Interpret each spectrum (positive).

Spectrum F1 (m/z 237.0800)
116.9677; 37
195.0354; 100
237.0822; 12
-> Probably not a sample metabolite as such: calcium adduct ion, CaC8H21O3S+. RT = 4556 s

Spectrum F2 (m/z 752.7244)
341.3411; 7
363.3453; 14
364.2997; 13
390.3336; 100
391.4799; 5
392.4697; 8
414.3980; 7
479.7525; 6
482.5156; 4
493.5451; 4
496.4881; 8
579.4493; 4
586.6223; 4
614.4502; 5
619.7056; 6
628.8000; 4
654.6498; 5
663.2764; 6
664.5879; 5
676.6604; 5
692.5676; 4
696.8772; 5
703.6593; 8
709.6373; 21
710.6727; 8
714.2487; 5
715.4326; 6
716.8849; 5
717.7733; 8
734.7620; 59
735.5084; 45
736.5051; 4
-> Tentative composition C51H94NO2+. RT = 4557 s

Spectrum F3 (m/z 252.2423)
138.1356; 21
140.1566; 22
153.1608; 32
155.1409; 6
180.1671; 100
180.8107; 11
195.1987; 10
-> The ion is C15H30N3+. A better scan would help confirm this. Some main peaks are unassigned, so the spectrum may be mixed. RT = 4560 s

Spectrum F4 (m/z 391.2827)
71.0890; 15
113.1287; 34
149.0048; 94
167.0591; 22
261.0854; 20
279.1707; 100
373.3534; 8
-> Tentative composition C24H39O4+. A better scan would help confirm this. Some main peaks are unassigned, so the spectrum may be mixed. RT = 4561 s

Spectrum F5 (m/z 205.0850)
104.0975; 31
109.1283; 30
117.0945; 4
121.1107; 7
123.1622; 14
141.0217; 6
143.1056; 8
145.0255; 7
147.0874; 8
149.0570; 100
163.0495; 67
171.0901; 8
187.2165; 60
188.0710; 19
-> The ion is C12H13O3+. A better scan would help confirm this. Some main peaks are unassigned, so the spectrum may be mixed. RT = 4561 s

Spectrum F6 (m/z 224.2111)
98.0962; 9 C6H12N+
100.1118; 8 C6H14N+
110.0962; 7 C7H12N+
112.1116; 5 C7H14N+
124.1116; 5 C8H14N+
125.1069; 16 C7H13N2+ (loss of C6H13N)
127.1228; 4 C7H15N2+ (loss of C6H11N)
138.1270; 7 C9H16N+ (loss of C4H10N2)
152.1428; 4 C10H18N+ (loss of C3H8N2)
153.1382; 6 C9H17N2+ (loss of C4H9N)
164.1061; 8
164.1427; 100 C11H18N+ (loss of C2H8N2)
165.1376; 7 C10H17N2+ (loss of C3H9N)
167.1534; 29 C10H19N2+ (loss of C3H7N)
181.1694; 9 C11H21N2+ (loss of C2H5N)
182.1531; 35
206.1173; 6
207.1847; 13 C13H23N2+ (loss of NH3)
-> Likely formula C13H25N3 ([M+H]+, ion C13H26N3+). RT = 4563 s.
Chance of each structure for C13H25N3 [M+H]+: CC(C)C1N2CC3(C)CN1CC(C)(C2)C3N 0.11 | none of these 0.89

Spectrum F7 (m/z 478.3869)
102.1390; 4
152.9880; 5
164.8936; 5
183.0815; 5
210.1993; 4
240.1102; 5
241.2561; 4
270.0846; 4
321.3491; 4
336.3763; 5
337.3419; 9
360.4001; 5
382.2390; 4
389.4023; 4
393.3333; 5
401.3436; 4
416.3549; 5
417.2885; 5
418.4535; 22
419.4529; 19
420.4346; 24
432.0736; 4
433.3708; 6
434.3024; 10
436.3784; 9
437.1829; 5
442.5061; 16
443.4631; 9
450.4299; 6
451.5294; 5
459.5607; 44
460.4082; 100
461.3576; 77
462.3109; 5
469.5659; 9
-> Tentative composition C29H52NO4+. RT = 4568 s

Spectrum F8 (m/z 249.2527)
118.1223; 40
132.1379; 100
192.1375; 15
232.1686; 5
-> Low-mass fragments fit 132.1379 C7H18NO+, 118.1223 C6H16NO+. No formula scored well. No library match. RT = 4584 s

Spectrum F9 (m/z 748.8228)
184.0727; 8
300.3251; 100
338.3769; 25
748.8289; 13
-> Ranked ion formulas (unconfirmed): C51H106NO+ (score 0.89, explains 89%). Under C51H106NO+: fragment formulas: 338.3769 C23H48N+, 300.3251 C19H42NO+. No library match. RT = 4593 s

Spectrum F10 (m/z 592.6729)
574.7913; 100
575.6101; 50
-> Tentative composition C41H86N+. RT = 4605 s

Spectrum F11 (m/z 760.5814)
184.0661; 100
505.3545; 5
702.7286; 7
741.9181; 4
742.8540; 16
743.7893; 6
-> The ion is C42H83NO8P+. RT = 4606 s

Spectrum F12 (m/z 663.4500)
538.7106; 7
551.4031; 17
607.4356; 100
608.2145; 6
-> The ion is C42H64O4P+. A better scan would help confirm this. Some main peaks are unassigned, so the spectrum may be mixed. RT = 4612 s

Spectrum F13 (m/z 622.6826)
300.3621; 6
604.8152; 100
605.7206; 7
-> Tentative composition C42H88NO+. A better scan would help confirm this. RT = 4618 s

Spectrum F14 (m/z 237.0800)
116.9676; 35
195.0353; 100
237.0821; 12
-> Probably not a sample metabolite as such: calcium adduct ion, CaC8H21O3S+. RT = 4621 s

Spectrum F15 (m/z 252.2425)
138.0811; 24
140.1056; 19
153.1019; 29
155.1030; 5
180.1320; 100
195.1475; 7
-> The ion is C15H30N3+. A better scan would help confirm this. Some main peaks are unassigned, so the spectrum may be mixed. RT = 4623 s

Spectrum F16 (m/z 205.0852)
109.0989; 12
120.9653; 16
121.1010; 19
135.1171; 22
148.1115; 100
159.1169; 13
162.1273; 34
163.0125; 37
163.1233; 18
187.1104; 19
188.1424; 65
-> Tentative composition C12H13O3+. A better scan would help confirm this. RT = 4624 s

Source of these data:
Organism: Homo sapiens
MS platform: LTQ Orbitrap Velos
Study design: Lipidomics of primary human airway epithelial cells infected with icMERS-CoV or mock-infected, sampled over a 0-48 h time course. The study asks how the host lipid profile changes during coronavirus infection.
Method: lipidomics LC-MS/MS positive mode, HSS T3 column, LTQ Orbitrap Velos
Time: 36 h
Treatment: mock infection
Material: primary human airway epithelial cells
Title: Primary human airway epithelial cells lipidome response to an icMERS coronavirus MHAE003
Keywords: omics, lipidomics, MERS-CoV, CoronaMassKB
